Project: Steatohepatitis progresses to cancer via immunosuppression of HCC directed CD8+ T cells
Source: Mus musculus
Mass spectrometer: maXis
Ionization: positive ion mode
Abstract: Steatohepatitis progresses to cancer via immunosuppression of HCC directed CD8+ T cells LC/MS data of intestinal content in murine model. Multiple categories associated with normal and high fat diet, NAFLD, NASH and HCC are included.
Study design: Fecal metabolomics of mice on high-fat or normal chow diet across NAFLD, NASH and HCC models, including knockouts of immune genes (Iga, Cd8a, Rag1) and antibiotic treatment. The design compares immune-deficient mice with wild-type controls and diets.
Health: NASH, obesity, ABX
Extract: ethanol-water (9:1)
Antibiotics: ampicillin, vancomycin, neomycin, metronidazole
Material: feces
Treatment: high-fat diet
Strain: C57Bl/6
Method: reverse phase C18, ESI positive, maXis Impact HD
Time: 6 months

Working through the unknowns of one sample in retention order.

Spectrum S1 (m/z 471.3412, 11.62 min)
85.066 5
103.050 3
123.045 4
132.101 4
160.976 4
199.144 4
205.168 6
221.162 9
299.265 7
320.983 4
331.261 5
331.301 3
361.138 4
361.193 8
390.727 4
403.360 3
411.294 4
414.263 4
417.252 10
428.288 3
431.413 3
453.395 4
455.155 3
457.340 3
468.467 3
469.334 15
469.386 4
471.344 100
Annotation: Fragments with one fitting formula: 123.045 C7H7O2+, 103.050 C3H7N2O2+.

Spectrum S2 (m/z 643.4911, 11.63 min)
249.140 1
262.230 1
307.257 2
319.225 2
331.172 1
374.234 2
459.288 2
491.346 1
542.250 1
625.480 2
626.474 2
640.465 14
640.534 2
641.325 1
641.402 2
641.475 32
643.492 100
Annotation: Ion formula probably C38H68NaO6+.

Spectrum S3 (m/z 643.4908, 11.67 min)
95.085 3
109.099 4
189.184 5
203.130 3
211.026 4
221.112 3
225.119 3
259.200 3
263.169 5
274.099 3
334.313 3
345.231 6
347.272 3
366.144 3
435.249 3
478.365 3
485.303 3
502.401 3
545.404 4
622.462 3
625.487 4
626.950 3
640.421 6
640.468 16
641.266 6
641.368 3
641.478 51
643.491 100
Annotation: Ion formula probably C38H68NaO6+.
